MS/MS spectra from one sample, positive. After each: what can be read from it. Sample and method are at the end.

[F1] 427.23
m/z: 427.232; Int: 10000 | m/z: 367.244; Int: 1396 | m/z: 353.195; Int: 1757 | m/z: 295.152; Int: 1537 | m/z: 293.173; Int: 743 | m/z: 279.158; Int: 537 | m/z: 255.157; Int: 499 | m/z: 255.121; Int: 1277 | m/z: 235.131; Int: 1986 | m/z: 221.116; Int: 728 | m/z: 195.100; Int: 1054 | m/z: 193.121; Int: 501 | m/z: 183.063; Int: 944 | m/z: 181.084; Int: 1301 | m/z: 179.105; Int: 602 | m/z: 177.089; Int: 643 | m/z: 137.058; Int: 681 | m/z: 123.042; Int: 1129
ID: Unassigned. tR 229 s.

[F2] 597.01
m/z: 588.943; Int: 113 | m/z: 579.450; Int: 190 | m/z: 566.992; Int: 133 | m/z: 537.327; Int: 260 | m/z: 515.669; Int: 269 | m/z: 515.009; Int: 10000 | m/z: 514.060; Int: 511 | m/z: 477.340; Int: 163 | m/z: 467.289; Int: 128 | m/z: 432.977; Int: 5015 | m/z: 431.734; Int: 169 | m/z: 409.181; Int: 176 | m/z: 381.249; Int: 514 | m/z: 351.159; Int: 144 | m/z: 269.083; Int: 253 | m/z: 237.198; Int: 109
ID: Likely salt cluster ion: C14H21O14Na8+. A better scan would help confirm this. tR 233 s.

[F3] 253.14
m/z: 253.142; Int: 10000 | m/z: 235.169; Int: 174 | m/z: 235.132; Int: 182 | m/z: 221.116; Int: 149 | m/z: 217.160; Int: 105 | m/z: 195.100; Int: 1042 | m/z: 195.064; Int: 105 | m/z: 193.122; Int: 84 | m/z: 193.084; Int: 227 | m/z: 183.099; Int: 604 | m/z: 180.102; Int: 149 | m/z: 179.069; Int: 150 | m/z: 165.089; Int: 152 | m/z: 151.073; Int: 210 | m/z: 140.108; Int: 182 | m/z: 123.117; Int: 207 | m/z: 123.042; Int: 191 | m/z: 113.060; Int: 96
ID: Fragments with one fitting formula: 123.117 C9H15+, 113.060 C6H9O2+. tR 237 s.

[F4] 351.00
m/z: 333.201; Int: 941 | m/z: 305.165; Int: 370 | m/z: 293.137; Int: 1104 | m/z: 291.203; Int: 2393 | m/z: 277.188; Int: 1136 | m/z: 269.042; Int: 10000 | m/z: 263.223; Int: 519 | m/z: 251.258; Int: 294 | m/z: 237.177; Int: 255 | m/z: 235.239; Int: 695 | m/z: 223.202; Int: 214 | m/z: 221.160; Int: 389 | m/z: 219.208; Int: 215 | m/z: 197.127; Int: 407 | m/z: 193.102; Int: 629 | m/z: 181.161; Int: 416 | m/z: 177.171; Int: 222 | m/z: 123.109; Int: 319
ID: Likely salt cluster ion: C8H12O8Na5+. A better scan would help confirm this. tR 231 s.

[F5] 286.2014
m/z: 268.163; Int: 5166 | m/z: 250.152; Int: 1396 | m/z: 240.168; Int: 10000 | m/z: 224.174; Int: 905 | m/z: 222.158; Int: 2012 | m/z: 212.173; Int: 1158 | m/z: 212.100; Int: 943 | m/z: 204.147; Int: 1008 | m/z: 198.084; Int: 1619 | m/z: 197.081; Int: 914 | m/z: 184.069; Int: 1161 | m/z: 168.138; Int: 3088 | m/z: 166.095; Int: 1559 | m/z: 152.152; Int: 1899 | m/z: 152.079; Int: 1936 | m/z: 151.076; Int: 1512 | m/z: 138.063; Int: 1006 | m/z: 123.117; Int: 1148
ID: Fragments with one fitting formula: 123.117 C9H15+. tR 165 s.

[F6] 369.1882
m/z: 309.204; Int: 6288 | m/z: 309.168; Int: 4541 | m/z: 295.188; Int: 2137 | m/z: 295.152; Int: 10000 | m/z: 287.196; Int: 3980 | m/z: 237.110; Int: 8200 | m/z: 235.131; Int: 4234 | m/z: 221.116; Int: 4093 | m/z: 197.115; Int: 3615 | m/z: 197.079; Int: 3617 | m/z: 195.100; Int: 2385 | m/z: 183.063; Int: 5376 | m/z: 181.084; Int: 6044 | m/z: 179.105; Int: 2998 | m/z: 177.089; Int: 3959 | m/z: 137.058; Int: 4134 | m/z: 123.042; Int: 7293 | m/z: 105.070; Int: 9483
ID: Fragments with one fitting formula: 105.070 C8H9+. tR 228 s.

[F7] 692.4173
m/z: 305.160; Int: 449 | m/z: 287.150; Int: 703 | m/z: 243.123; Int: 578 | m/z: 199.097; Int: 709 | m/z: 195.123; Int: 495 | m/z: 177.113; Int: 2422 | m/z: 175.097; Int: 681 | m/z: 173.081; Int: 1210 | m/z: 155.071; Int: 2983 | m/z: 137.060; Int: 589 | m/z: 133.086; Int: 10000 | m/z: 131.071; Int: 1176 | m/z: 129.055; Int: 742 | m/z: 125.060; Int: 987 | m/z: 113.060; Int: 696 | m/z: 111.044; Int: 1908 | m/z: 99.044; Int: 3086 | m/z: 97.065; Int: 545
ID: Fragments with one fitting formula: 155.071 C8H11O3+, 133.086 C6H13O3+, 131.071 C6H11O3+, 129.055 C6H9O3+, 125.060 C7H9O2+. Commonly read as 133.086 (polyethylene glycol unit), though other structures fit. tR 192 s.

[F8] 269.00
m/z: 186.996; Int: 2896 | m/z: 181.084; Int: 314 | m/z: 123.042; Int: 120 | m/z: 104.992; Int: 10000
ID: Likely salt cluster ion: C6H9O6Na4+. A better scan would help confirm this. tR 230 s.

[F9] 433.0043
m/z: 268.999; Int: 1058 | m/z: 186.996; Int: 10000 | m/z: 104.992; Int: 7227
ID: Likely salt cluster ion: C10H15O10Na6+. tR 231 s.

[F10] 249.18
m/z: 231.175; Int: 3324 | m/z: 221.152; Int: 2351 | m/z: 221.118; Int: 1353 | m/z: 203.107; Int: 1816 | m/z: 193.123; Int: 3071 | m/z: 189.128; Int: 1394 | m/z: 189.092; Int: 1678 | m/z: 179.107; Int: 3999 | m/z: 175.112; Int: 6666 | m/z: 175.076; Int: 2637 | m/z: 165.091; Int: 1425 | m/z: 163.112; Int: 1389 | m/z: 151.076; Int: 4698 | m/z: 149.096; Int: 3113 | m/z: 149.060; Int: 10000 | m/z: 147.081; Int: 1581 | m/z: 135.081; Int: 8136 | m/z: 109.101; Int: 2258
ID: No annotation. tR 220 s.

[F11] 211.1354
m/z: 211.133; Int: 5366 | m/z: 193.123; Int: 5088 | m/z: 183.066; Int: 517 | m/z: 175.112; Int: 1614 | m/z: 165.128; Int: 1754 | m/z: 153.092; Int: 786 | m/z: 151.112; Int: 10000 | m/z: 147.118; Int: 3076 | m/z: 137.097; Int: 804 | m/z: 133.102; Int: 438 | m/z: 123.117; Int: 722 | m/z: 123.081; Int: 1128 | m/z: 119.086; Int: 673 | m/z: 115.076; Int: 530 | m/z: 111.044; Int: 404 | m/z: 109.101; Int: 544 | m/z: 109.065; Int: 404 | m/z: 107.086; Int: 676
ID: Fragments with one fitting formula: 165.128 C11H17O+, 151.112 C10H15O+, 147.118 C11H15+, 137.097 C9H13O+. tR 207 s.

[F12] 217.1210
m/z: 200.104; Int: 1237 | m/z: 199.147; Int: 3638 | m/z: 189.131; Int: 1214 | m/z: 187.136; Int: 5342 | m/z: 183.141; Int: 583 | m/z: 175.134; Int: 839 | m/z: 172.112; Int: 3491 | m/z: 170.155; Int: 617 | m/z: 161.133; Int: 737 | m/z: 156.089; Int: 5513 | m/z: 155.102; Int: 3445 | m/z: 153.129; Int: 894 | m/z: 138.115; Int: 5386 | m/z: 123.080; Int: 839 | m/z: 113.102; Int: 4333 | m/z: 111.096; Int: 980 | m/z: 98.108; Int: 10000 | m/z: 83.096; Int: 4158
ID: Fragments with one fitting formula: 172.112 C12H14N+, 161.133 C12H17+. tR 196 s.

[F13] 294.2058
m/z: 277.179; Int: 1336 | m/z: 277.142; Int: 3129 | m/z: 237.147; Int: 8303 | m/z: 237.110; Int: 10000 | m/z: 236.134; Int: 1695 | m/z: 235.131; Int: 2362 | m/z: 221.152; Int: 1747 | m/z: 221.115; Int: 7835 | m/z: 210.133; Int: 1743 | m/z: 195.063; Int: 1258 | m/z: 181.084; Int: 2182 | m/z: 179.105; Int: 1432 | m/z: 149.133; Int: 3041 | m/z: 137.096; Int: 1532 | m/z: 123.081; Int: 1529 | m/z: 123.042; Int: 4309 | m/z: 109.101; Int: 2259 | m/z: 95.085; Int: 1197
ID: Fragments with one fitting formula: 149.133 C11H17+, 123.081 C8H11O+, 109.101 C8H13+, 95.085 C7H11+. tR 226 s.

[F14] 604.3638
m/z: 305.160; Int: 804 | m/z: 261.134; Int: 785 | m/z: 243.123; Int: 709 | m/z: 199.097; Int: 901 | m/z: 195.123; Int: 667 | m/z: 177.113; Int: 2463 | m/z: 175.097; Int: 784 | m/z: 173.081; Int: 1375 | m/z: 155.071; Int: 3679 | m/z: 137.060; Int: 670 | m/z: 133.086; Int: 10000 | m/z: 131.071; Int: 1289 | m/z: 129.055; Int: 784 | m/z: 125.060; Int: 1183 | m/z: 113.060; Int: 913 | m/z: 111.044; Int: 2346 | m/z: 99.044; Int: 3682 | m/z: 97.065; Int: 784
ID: Fragments with one fitting formula: 155.071 C8H11O3+, 133.086 C6H13O3+, 131.071 C6H11O3+, 129.055 C6H9O3+, 125.060 C7H9O2+, 113.060 C6H9O2+. Commonly read as 133.086 (polyethylene glycol unit), though other structures fit. tR 193 s.

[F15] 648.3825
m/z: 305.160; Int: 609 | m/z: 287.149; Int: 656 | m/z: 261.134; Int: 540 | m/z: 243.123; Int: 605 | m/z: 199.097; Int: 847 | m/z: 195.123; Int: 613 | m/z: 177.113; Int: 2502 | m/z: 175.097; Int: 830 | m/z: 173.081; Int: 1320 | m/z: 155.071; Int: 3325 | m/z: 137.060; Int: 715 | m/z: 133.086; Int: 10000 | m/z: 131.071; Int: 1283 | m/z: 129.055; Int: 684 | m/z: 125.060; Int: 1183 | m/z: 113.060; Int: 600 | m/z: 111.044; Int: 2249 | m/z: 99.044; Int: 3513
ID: Fragments with one fitting formula: 155.071 C8H11O3+, 133.086 C6H13O3+, 131.071 C6H11O3+, 129.055 C6H9O3+, 125.060 C7H9O2+. Commonly read as 133.086 (polyethylene glycol unit), though other structures fit. tR 188 s.

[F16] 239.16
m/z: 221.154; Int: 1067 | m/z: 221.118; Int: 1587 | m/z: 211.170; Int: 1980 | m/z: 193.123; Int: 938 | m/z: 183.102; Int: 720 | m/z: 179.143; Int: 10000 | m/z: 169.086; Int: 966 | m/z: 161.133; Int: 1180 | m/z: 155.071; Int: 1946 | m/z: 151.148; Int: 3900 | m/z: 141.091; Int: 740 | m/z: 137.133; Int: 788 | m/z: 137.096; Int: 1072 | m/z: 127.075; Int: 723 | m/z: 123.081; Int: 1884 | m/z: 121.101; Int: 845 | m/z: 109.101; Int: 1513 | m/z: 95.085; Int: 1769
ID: Fragments with one fitting formula: 161.133 C12H17+. tR 172 s.

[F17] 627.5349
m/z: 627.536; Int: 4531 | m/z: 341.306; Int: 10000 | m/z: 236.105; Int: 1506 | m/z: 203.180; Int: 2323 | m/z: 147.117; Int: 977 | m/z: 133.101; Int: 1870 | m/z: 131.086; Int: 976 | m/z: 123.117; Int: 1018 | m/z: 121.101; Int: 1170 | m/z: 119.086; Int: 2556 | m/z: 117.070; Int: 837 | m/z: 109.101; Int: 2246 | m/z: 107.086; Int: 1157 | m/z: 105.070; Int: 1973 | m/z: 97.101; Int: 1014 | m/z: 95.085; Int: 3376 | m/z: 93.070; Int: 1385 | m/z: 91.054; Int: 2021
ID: Fragments with one fitting formula: 147.117 C11H15+, 133.101 C10H13+, 131.086 C10H11+, 123.117 C9H15+, 121.101 C9H13+, 119.086 C9H11+, 117.070 C9H9+, 109.101 C8H13+, 107.086 C8H11+, 105.070 C8H9+, 97.101 C7H13+, 95.085 C7H11+, 93.070 C7H9+, 91.054 C7H7+. Commonly read as 91.054 (benzyl or tropylium), though other structures fit. tR 219 s.

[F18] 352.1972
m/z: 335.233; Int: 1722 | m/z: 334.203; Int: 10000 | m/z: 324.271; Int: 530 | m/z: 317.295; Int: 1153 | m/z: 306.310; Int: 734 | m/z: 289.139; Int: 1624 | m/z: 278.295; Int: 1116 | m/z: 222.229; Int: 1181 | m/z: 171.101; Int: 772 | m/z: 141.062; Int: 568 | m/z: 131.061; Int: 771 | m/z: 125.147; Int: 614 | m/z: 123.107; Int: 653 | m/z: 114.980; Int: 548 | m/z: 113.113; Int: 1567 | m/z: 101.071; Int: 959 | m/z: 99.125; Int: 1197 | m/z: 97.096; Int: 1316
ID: Fragments with one fitting formula: 131.061 C8H7N2+, 101.071 C4H9N2O+. tR 190 s.

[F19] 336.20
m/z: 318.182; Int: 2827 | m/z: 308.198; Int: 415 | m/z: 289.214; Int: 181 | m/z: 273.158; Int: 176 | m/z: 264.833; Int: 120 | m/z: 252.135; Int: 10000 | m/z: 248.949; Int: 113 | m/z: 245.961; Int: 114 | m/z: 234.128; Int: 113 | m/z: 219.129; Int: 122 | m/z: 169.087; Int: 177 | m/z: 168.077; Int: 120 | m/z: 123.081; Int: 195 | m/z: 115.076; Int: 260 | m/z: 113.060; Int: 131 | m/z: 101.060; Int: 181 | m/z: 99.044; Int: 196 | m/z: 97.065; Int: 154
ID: Not annotated. tR 216 s.

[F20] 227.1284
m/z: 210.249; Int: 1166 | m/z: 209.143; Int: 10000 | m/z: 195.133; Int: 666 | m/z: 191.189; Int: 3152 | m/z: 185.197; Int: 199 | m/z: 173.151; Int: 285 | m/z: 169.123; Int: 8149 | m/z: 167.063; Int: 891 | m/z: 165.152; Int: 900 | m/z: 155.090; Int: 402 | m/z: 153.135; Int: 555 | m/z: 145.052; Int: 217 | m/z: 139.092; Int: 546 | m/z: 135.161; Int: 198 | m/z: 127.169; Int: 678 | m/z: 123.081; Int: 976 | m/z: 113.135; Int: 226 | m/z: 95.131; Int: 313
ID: Fragments with one fitting formula: 169.123 C10H17O2+, 123.081 C8H11O+. tR 249 s.

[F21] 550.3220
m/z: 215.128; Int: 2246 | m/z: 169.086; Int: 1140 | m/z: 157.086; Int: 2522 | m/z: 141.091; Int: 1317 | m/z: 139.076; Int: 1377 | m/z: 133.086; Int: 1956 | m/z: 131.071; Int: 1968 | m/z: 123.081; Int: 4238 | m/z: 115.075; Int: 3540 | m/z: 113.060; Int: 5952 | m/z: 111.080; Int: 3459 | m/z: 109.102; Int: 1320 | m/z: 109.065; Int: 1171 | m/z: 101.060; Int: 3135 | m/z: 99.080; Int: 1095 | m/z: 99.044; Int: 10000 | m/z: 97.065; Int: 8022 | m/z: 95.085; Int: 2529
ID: Fragments with one fitting formula: 157.086 C8H13O3+, 133.086 C6H13O3+, 131.071 C6H11O3+, 109.102 C8H13+, 95.085 C7H11+. Commonly read as 133.086 (polyethylene glycol unit), though other structures fit. tR 187 s.

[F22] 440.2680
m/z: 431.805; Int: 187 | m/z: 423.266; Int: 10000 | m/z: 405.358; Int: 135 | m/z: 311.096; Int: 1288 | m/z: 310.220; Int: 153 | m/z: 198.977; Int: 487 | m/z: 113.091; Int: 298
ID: No confident match or formula. tR 170 s.

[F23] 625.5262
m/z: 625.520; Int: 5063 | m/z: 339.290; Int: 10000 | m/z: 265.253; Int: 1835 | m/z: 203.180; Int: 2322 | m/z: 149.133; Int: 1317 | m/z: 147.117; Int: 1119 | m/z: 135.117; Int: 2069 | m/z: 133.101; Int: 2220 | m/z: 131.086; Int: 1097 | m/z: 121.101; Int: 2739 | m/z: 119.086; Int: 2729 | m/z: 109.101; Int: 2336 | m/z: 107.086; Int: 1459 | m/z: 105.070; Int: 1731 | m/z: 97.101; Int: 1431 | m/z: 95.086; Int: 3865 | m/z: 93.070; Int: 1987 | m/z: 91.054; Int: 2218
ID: Fragments with one fitting formula: 149.133 C11H17+, 147.117 C11H15+, 135.117 C10H15+, 133.101 C10H13+, 131.086 C10H11+, 121.101 C9H13+, 119.086 C9H11+, 109.101 C8H13+, 107.086 C8H11+, 105.070 C8H9+, 97.101 C7H13+, 95.086 C7H11+, 93.070 C7H9+, 91.054 C7H7+. Commonly read as 91.054 (benzyl or tropylium), though other structures fit. tR 203 s.

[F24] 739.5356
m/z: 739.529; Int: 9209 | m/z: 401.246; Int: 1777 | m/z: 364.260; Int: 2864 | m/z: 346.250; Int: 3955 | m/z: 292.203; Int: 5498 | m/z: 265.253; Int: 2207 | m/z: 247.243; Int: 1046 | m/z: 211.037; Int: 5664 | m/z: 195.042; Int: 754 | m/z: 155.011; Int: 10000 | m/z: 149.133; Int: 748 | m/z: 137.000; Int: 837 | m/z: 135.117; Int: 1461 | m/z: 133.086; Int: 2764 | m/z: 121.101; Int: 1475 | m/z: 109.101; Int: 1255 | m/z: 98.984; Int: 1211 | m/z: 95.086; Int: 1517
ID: Fragments with one fitting formula: 149.133 C11H17+, 135.117 C10H15+, 133.086 C6H13O3+, 121.101 C9H13+, 109.101 C8H13+, 95.086 C7H11+. Commonly read as 133.086 (polyethylene glycol unit), though other structures fit. tR 205 s.

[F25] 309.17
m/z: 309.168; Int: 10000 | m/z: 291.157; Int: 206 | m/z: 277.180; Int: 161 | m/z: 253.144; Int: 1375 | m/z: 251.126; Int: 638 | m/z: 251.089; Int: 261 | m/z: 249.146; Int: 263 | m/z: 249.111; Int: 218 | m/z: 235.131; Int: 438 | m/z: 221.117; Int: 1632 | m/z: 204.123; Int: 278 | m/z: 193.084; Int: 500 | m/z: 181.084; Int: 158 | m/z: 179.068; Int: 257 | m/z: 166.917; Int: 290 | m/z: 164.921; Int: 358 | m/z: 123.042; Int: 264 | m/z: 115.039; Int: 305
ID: Fragments with one fitting formula: 115.039 C5H7O3+. tR 238 s.

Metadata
Source: Homo sapiens
Instrument: LTQ Orbitrap Velos
Sample metadata: method: lipidomics, positive mode, HSS T3 column, LTQ Orbitrap Velos; treatment: mock infection; material: primary human microvascular endothelial cells; time: 36 h; extract: MPLEx chloroform phase (lipids)
Title: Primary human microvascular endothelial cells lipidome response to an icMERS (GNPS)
Tags: omics, lipidomics, MERS-CoV
